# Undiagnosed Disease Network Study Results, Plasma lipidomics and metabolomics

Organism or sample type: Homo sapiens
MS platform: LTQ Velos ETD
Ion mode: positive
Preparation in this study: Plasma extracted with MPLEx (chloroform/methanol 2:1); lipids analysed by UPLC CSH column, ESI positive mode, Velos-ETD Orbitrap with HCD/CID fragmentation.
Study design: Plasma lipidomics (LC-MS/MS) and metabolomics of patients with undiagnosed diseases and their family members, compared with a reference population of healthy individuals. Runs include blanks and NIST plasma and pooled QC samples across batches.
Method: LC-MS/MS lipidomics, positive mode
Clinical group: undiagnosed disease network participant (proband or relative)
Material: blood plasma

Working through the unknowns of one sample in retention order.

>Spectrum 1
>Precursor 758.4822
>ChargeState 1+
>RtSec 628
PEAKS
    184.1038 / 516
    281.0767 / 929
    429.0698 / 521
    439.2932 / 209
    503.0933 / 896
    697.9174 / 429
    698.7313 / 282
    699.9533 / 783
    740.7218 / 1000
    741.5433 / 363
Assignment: Ion formula probably C44H64N5O6+. This ion alone may not settle the call.

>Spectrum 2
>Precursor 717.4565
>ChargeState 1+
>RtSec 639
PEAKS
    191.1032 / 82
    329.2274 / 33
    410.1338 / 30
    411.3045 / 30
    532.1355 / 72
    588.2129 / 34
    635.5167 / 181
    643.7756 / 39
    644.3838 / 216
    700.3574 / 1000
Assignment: Ion formula probably C42H61N4O6+. This scan alone may not settle the call. Some main peaks are unassigned, so the spectrum may be mixed.

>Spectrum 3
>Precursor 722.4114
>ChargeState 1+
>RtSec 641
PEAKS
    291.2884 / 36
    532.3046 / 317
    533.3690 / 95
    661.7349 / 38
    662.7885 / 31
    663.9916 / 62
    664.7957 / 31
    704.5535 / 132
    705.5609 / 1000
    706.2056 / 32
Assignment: Ion formula probably C42H57N3NaO6+. This scan alone may not settle the call.

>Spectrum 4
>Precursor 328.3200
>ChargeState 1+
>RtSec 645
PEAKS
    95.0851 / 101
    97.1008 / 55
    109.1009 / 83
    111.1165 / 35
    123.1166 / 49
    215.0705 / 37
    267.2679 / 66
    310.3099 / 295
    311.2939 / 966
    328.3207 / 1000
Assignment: [M+H]+ of C20H41NO2; probably NAE 18:0, CCCCCCCCCCCCCCCCCC(=O)NCCO or a near isomer. Class: Organonitrogen compounds. (p = 0.70).
Structure candidates for C20H41NO2 [M+H]+, most likely first: 70% NAE 18:0, CCCCCCCCCCCCCCCCCC(=O)NCCO; 30% none of these
Annotated peaks: 95.0851 C7H11+; 97.1008 C7H13+; 109.1009 C8H13+; 123.1166 C9H15+; 267.2679 C18H35O+; 310.3099 C20H40NO+; 311.2939 C20H39O2+; 328.3207 precursor

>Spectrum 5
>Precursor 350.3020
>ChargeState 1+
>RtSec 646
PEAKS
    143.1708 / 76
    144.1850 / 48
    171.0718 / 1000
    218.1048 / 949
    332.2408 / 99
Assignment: Composition C20H41NNaO2+; not identified further. This ion alone may not settle the call.

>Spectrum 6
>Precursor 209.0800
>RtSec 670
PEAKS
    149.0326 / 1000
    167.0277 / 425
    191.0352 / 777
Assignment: Ion formula probably C11H13O4+. Some main peaks are unassigned, so the spectrum may be mixed.

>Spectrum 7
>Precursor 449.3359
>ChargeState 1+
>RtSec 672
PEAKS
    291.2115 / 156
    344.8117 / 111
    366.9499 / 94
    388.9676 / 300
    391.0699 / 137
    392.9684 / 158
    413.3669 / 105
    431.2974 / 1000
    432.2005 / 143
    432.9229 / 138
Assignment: Ion formula probably C26H45N2O4+. This scan alone may not settle the call. Some main peaks are unassigned, so the spectrum may be mixed.

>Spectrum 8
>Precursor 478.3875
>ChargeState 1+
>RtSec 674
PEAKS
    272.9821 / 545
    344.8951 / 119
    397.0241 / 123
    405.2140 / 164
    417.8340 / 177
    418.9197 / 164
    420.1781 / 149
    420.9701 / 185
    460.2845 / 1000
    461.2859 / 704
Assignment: Ion formula probably C29H52NO4+. Some main peaks are unassigned, so the spectrum may be mixed.

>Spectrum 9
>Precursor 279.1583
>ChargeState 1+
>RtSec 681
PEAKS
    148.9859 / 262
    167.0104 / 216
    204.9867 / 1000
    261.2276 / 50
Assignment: Composition C16H23O4+; not identified further. This scan alone may not settle the call. Some main peaks are unassigned, so the spectrum may be mixed.

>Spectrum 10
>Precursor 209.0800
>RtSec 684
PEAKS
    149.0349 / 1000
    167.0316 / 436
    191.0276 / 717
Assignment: Ion formula probably C11H13O4+. This scan alone may not settle the call. Some main peaks are unassigned, so the spectrum may be mixed.

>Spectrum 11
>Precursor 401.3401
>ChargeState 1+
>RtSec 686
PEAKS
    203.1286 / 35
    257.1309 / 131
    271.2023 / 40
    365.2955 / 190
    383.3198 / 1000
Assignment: Composition C27H45O2+; not identified further. This scan alone may not settle the call. Some main peaks are unassigned, so the spectrum may be mixed.

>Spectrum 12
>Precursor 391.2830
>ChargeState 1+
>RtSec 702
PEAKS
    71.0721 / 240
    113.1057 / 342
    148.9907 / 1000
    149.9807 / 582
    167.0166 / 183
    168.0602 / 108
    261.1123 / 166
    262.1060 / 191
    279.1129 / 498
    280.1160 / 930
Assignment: Ion formula probably C24H39O4+. This scan alone may not settle the call. Some main peaks are unassigned, so the spectrum may be mixed.

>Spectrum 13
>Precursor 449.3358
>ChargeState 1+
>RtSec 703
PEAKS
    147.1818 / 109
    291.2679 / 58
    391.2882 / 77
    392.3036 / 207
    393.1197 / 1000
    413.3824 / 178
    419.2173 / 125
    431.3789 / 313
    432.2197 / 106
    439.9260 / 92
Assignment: Ion formula probably C26H45N2O4+. This scan alone may not settle the call. Some main peaks are unassigned, so the spectrum may be mixed.

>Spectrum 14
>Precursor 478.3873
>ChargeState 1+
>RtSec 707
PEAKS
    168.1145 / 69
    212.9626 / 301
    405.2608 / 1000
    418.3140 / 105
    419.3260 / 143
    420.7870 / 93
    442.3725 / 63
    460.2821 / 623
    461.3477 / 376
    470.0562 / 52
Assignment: Ion formula probably C29H52NO4+. This scan alone may not settle the call. Some main peaks are unassigned, so the spectrum may be mixed.

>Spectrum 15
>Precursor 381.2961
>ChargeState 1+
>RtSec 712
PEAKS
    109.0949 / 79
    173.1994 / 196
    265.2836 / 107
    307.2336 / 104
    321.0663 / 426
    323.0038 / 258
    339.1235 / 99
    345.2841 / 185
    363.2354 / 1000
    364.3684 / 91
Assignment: Ion formula probably C21H42NaO4+. This ion alone may not settle the call. Some main peaks are unassigned, so the spectrum may be mixed.

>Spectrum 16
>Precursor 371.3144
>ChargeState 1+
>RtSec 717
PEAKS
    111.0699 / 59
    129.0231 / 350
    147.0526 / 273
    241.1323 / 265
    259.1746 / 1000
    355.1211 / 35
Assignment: Composition C22H43O4+; not identified further. This scan alone may not settle the call. Some main peaks are unassigned, so the spectrum may be mixed.

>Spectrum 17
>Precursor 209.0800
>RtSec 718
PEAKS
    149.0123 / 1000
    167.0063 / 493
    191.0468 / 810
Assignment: Ion formula probably C11H13O4+. This scan alone may not settle the call. Some main peaks are unassigned, so the spectrum may be mixed.

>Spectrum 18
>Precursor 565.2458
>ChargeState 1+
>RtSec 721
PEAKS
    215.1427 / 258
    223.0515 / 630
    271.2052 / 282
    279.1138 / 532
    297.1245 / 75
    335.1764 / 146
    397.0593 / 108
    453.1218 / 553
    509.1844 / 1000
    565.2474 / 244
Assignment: Ion formula probably C29H43O7P2+. (p = 0.58).
Annotated peaks: 215.1427 C15H19O+; 223.0515 C11H12O3P+; 271.2052 C19H27O+; 279.1138 C15H20O3P+; 297.1245 C15H22O4P+; 335.1764 C19H28O3P+; 397.0593 C17H19O7P2+; 453.1218 C21H27O7P2+; 509.1844 C25H35O7P2+; 565.2474 precursor

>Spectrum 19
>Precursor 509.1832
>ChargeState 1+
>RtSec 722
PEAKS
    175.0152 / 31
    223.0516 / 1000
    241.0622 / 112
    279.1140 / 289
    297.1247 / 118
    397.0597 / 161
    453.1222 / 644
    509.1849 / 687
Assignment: Likely metal adduct ion. (p = 0.66)

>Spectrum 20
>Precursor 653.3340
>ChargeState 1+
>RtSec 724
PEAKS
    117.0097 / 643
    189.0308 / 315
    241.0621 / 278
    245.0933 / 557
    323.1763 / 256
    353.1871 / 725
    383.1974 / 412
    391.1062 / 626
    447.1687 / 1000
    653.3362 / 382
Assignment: Ion formula probably C34H55O8P2+. (p = 0.57).
Annotated peaks: 189.0308 C7H10O4P+; 241.0621 C11H14O4P+; 245.0933 C11H18O4P+; 323.1763 C18H28O3P+; 353.1871 C19H30O4P+; 383.1974 C20H32O5P+; 391.1062 C16H25O7P2+; 447.1687 C20H33O7P2+; 653.3362 precursor

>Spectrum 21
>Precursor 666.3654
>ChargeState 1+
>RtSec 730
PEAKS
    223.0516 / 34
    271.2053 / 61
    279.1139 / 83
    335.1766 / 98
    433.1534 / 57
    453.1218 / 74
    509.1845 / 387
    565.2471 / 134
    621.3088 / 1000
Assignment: Candidate ion formulas, none certain: C35H58NO7P2+ 0.46; C29H57NNaO14+ 0.09. Losses from the precursor: C2H7N to 621.3088.

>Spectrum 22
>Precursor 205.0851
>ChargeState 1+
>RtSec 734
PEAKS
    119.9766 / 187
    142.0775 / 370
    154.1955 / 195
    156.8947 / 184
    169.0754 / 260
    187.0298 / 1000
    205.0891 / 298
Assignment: Ion formula probably C12H13O3+. This scan alone may not settle the call.

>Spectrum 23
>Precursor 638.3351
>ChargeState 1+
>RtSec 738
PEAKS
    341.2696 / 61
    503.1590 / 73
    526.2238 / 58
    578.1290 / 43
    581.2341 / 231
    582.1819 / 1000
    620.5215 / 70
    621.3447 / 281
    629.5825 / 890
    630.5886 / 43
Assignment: Ion formula probably C33H54NO7P2+. This ion alone may not settle the call. Some main peaks are unassigned, so the spectrum may be mixed.

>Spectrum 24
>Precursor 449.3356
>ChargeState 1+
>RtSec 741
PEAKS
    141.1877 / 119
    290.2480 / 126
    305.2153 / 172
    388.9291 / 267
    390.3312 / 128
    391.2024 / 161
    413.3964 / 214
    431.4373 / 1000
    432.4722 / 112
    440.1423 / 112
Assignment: Ion formula probably C26H45N2O4+. This scan alone may not settle the call. Some main peaks are unassigned, so the spectrum may be mixed.

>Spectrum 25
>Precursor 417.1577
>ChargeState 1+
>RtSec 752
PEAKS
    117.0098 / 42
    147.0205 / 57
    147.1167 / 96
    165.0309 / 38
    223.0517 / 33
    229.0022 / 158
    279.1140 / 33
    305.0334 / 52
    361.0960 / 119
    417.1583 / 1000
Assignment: Likely formula C19H30O6P2 ([M+H]+, ion C19H31O6P2+). (p = 0.81).
Structure candidates for C19H30O6P2 [M+H]+, most likely first: 55% CC(C)(C)c1ccc(OP2OCC3(COP(O)OC3)CO2)c(C(C)(C)C)c1; 45% none of these
Annotated peaks: 147.0205 C5H8O3P+; 147.1167 C11H15+; 223.0517 C11H12O3P+; 229.0022 C5H11O6P2+; 279.1140 C15H20O3P+; 305.0334 C11H15O6P2+; 361.0960 C15H23O6P2+; 417.1583 precursor

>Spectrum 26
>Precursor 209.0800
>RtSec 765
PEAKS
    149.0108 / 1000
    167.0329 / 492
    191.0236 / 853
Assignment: Probably not a sample metabolite as such: calcium adduct ion, CaC5H17N2O4+. (p = 0.74)

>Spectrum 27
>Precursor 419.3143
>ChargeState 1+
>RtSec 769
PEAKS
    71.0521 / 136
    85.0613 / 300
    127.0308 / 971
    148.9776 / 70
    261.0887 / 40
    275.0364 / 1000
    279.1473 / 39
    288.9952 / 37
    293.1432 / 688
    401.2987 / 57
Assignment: Composition C26H43O4+; not identified further. This scan alone may not settle the call. Some main peaks are unassigned, so the spectrum may be mixed.

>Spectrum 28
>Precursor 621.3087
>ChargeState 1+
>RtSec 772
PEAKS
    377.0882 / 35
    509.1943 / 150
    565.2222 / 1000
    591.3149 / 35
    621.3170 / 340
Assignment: Composition C33H51O7P2+; not identified further. This scan alone may not settle the call. Some main peaks are unassigned, so the spectrum may be mixed.

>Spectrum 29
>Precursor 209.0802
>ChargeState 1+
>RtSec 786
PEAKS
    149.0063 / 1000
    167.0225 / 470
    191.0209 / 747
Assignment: Probably not a sample metabolite as such: calcium adduct ion, CaC5H17N2O4+. (p = 0.75)

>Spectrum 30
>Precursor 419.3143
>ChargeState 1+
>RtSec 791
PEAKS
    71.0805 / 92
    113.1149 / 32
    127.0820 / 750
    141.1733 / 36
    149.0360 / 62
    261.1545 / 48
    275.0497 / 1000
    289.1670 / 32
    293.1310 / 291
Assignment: Composition C26H43O4+; not identified further. This scan alone may not settle the call. Some main peaks are unassigned, so the spectrum may be mixed.
